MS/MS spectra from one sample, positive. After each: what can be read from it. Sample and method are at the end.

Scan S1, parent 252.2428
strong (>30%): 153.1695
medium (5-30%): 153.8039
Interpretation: Composition C15H30N3+; not identified further. This scan alone may not settle the call. Much of the strong signal is not assigned to this ion. Retention time: 66.5 min.

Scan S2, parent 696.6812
strong (>30%): 678.6736 [C44H88NO3+] 328.3207 [C20H42NO2+] 310.3104 [C20H40NO+] 292.2998 [C20H38N+]
medium (5-30%): 660.6637 [C44H86NO2+] 622.6503 [C41H84NO2+] 608.6343 [C40H82NO2+] 594.6163 [C39H80NO2+] 538.5542 [C35H72NO2+] 524.5403 [C34H70NO2+] 510.5238 [C33H68NO2+] 368.3886 [C24H50NO+] 352.3934 [C24H50N+] 346.3315 [C20H44NO3+] 293.2838 [C20H37O+] 280.2997 [C19H38N+] 109.1012 [C8H13+] 95.0855 [C7H11+]
weak (<5%): 580.6028 [C38H78NO2+] 566.5878 [C37H76NO2+] 552.5698 [C36H74NO2+] 496.5075 464.5183 [C32H66N+] 300.2898 [C18H38NO2+] 298.3104 [C19H40NO+] 282.2787 [C18H36NO+] 123.1168 97.1012 [C7H13+]
Interpretation: A weak lead: Cer 44:0;O3, C44H89NO4, [M+H]+. Estimated probability 0.61. Retention time: 66.5 min.

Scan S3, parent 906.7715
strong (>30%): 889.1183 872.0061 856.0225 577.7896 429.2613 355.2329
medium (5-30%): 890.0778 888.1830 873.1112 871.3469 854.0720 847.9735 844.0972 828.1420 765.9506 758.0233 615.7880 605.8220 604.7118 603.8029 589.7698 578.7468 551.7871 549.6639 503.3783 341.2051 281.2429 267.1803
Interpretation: Reads as siloxane background ion. This scan alone may not settle the call. Estimated probability 0.93. Retention time: 66.6 min.

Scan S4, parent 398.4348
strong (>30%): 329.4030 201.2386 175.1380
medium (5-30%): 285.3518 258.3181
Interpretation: Composition C26H56NO+; not identified further. This scan alone may not settle the call. Retention time: 66.6 min.

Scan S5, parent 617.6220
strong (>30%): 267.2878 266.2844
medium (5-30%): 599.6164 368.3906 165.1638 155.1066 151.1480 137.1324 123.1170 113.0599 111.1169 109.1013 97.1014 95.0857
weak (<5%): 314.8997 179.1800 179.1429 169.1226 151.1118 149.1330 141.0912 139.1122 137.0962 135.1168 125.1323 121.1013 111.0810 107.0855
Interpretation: Fragments with one fitting formula: 165.1638 C12H21+, 151.1480 C11H19+, 137.1324 C10H17+, 123.1170 C9H15+, 113.0599 C6H9O2+, 111.1169 C8H15+, 109.1013 C8H13+, 97.1014 C7H13+, 95.0857 C7H11+. Retention time: 66.6 min.

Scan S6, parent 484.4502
strong (>30%): 484.4503 [C33H58NO+ precursor]
weak (<5%): 399.3494 [C27H45NO+•] 398.3410 [C27H44NO+]
Interpretation: Tentative composition C33H58NO+. This scan alone may not settle the call. Estimated probability 0.80. Retention time: 66.6 min.

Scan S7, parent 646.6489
strong (>30%): 292.2998 [C20H38N+]
medium (5-30%): 310.3104 [C20H40NO+] 280.2997 [C19H38N+] 278.2841 [C19H36N+] 264.2685 [C18H34N+]
weak (<5%): 628.6389 354.3727 296.2941 282.2794 266.2845 252.2684 123.1169 121.1011 109.1012 95.0856
Interpretation: Tentative composition C43H84NO2+. Estimated probability 0.73. Retention time: 66.7 min.

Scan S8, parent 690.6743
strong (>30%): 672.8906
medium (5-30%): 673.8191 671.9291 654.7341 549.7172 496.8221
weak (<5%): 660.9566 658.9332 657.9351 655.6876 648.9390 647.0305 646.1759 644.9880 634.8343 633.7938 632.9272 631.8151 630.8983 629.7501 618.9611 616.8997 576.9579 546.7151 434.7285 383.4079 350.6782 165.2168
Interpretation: Reads as inorganic or metal-containing ion. Estimated probability 0.65. Retention time: 66.7 min.

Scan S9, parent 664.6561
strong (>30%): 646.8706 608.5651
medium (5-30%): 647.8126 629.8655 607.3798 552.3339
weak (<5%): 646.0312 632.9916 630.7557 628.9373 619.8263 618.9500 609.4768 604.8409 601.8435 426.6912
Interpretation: Reads as inorganic or metal-containing ion. Estimated probability 0.65. Retention time: 66.7 min.

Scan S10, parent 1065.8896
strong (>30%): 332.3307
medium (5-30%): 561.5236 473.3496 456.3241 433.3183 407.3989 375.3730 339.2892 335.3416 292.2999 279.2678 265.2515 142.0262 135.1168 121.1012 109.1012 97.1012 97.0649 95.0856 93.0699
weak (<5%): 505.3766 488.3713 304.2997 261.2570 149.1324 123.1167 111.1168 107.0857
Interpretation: Fragments with one fitting formula: 135.1168 C10H15+, 121.1012 C9H13+, 109.1012 C8H13+, 97.1012 C7H13+, 95.0856 C7H11+, 93.0699 C7H9+. Retention time: 66.8 min.

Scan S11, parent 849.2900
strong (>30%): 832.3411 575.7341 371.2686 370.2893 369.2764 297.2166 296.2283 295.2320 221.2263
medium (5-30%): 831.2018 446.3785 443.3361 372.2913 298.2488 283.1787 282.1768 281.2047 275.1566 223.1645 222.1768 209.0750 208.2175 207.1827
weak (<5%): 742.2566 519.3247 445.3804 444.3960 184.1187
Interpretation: Reads as siloxane background ion. This scan alone may not settle the call. Estimated probability 0.93. Retention time: 66.8 min.

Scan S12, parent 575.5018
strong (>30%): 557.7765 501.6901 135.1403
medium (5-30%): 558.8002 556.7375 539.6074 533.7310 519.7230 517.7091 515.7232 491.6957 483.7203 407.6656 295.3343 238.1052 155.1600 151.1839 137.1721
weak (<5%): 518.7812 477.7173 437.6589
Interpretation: Reads as inorganic or metal-containing ion. Estimated probability 0.65. Retention time: 66.8 min.

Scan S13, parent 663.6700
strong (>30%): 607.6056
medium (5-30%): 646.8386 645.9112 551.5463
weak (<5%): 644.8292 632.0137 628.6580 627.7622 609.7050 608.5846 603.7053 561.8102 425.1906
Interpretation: Reads as inorganic or metal-containing ion. Estimated probability 0.65. Retention time: 66.8 min.

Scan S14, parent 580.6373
strong (>30%): 580.6387 [C39H82NO+ precursor] 328.3574 [C21H46NO+] 300.3261 [C19H42NO+] 272.2950 [C17H38NO+]
medium (5-30%): 562.6299 [C39H80N+] 356.3887 [C23H50NO+] 352.3937 [C24H50N+] 324.3625 [C22H46N+] 296.3312 [C20H42N+] 284.3313 [C19H42N+] 282.3159 [C19H40N+] 268.3000 [C18H38N+]
weak (<5%): 561.6251 338.3773 [C23H48N+] 323.3516 322.3488 310.3468 [C21H44N+] 298.3105 285.3351 285.2977 284.2956 254.2844 [C17H36N+] 171.1125 123.1168 111.1168 109.1013 [C8H13+] 97.1013 [C7H13+] 95.0857 [C7H11+]
Interpretation: C39H82NO+; most likely C39H81NO as [M+H]+. No structure assigned. Estimated probability 0.71. Retention time: 66.8 min.

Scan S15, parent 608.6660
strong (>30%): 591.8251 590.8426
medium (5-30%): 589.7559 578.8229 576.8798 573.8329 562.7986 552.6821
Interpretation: Tentative composition C41H86NO+. This scan alone may not settle the call. Retention time: 66.9 min.

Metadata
Organism or sample type: Homo sapiens
Mass spectrometer: LTQ Orbitrap Velos
Sample metadata: time: 0 h; method: lipidomics LC-MS/MS positive mode, HSS T3 column, LTQ Orbitrap Velos; treatment: mock infection; material: primary human airway epithelial cells
Project: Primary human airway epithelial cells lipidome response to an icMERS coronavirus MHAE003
